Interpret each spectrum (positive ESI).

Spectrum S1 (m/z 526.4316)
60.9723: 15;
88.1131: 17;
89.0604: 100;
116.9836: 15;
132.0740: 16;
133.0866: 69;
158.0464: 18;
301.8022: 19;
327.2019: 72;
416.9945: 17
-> Likely formula C27H56O8 ([M+NH4]+, ion C27H60NO8+). Likely class: Organooxygen compounds. Observed at 8.5 min. Energy setting: 40.
Assigned peaks: 158.0464 = C6H8NO4+
Candidates for C27H56O8 [M+NH4]+, with the chance of each: 0.26 CCCCCCCCCCCCCOCCOCCOCCOCCOCCOCCOCCO | 0.06 CCCCCCCCCCCC(C)OCCOCCOCCOCCOCCOCCOCCO (in silico) | 0.68 not listed

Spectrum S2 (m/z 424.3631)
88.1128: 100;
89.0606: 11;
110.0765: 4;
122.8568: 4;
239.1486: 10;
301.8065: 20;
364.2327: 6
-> Tentative composition C22H50NO6+. This scan alone may not settle the call. Observed at 8.5 min. Energy setting: 40.

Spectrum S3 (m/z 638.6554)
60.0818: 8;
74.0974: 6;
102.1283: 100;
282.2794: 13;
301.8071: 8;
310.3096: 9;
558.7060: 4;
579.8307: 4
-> Small ions: 102.1283 C6H16N+, 74.0974 C4H12N+. Candidate ion formulas, none certain: C40H84N3O2+ 0.12. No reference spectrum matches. Observed at 8.5 min. Energy setting: 40.

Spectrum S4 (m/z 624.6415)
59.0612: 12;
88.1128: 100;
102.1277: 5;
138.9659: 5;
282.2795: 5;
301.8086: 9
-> Small ions: 88.1128 C5H14N+, 59.0612 C2H7N2+. No confident formula. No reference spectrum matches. Observed at 8.5 min. Energy setting: 40.

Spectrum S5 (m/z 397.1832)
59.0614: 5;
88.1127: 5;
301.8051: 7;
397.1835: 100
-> The ion is C18H30NaO8+. Another ion of the same compound would help confirm this. Observed at 8.5 min. Energy setting: 40.

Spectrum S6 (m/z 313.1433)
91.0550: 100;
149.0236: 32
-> Likely Benzyl butyl phthalate, CCCCOC(=O)c1ccccc1C(=O)OCc1ccccc1 or a close isomer (C19H20O4, [M+H]+). Observed at 8.5 min. Energy setting: 40.
Assigned peaks: 149.0236 = C8H5O3+ (loss of C11H16O) | 91.0550 = C7H7+
Candidates for C19H20O4 [M+H]+, with the chance of each: 0.82 Benzyl butyl phthalate, CCCCOC(=O)c1ccccc1C(=O)OCc1ccccc1 | 0.18 not listed

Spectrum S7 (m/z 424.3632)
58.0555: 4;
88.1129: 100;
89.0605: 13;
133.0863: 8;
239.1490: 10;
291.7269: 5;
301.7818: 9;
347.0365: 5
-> Tentative composition C22H50NO6+. Observed at 8.6 min. Energy setting: 40.

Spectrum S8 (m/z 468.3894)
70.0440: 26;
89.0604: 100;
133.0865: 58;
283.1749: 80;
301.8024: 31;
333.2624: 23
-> Tentative composition C24H54NO7+. This scan alone may not settle the call. Observed at 8.5 min. Energy setting: 40.

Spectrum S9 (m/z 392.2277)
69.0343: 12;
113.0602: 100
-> Tentatively C=C(C)C(=O)OCCOCCOCCOCCOCCOC(=O)C(=C)C or a related isomer (C18H30O8, [M+NH4]+). Observed at 8.5 min. Energy setting: 40.
Assigned peaks: 113.0602 = C6H9O2+ | 69.0343 = C4H5O+
Candidates for C18H30O8 [M+NH4]+, with the chance of each: 0.37 C=C(C)C(=O)OCCOCCOCCOCCOCCOC(=O)C(=C)C | 0.63 not listed

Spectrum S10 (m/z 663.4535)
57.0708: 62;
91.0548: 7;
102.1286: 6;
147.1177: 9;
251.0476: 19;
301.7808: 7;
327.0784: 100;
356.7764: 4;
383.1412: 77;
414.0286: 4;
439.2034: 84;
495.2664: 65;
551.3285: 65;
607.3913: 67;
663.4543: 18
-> Small ions: 147.1177 C11H15+, 102.1286 C6H16N+, 91.0548 C7H7+, 57.0708 C4H9+. No confident formula. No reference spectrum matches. Observed at 8.5 min. Energy setting: 40.

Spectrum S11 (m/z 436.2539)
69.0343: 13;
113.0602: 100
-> Likely formula C20H34O9 ([M+NH4]+, ion C20H38NO9+). Observed at 8.5 min. Energy setting: 40.
Assigned peaks: 113.0602 = C6H9O2+ | 69.0343 = C4H5O+
Candidates for C20H34O9 [M+NH4]+, with the chance of each: 0.57 C=C(C)C(=O)OCCOCCOCCOCCOCCOCCOC(=O)C(=C)C | 0.43 not listed

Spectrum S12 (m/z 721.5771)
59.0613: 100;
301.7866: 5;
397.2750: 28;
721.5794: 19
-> Tentative composition C42H82NaO5S+. Another ion of the same compound would help confirm this. Some main peaks are unassigned, so the spectrum may be mixed. Observed at 8.5 min. Energy setting: 40.

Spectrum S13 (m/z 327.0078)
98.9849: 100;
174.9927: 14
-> Tentative composition C9H19Cl3O4P+. Observed at 8.5 min. Energy setting: 40.

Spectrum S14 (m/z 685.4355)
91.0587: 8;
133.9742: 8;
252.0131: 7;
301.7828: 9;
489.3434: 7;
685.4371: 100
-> The ion is C42H63NaO4P+. Another ion of the same compound would help confirm this. Observed at 8.5 min. Energy setting: 40.

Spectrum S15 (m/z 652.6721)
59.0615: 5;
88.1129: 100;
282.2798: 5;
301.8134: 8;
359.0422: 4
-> Small ions: 88.1129 C5H14N+. Candidate ion formulas, none certain: C41H86N3O2+ 0.14. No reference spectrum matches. Observed at 8.6 min. Energy setting: 40.

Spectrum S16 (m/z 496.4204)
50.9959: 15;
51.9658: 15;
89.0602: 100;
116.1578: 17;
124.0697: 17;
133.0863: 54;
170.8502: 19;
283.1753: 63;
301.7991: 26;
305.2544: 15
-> The ion is C26H58NO7+. This scan alone may not settle the call. Observed at 8.6 min. Energy setting: 40.

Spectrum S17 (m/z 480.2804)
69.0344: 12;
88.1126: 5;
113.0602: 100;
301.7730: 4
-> [M+NH4]+ of C22H38O10; best candidate, uncertain: C=C(C)C(=O)OCCOCCOCCOCCOCCOCCOCCOC(=O)C(=C)C. Observed at 8.5 min. Energy setting: 40.
Assigned peaks: 113.0602 = C6H9O2+ | 69.0344 = C4H5O+
Candidates for C22H38O10 [M+NH4]+, with the chance of each: 0.55 C=C(C)C(=O)OCCOCCOCCOCCOCCOCCOCCOC(=O)C(=C)C | 0.45 not listed

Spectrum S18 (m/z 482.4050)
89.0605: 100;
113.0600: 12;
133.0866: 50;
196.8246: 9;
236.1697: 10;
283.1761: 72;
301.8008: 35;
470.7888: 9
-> Likely formula C25H52O7 ([M+NH4]+, ion C25H56NO7+). Observed at 8.5 min. Energy setting: 40.
Assigned peaks: 283.1761 = C12H27O7+ (loss of C13H29N) | 113.0600 = C6H9O2+
Candidates for C25H52O7 [M+NH4]+, with the chance of each: 0.28 CCCCCCCCCCCCCOCCOCCOCCOCCOCCOCCO | 0.06 CCCCCCCCCCCC(C)OCCOCCOCCOCCOCCOCCO (in silico) | 0.66 not listed

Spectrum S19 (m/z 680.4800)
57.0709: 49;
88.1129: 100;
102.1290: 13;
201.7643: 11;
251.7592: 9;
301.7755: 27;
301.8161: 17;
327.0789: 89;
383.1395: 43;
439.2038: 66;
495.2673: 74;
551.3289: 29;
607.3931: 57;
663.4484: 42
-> Tentative composition C42H67NO4P+. Observed at 8.6 min. Energy setting: 40.
Assigned peaks: 607.3931 = C38H56O4P+ (loss of C4H11N) | 495.2673 = C30H40O4P+ (loss of C12H27N) | 327.0789 = C18H16O4P+ | 57.0709 = C4H9+

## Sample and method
MS platform: Thermo Q Exactive HF hybrid Orbitrap
Study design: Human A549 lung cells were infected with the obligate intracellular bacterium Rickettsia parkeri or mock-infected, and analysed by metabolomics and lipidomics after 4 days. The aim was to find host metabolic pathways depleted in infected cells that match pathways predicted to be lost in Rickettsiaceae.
Sample metadata: run type: blank
Data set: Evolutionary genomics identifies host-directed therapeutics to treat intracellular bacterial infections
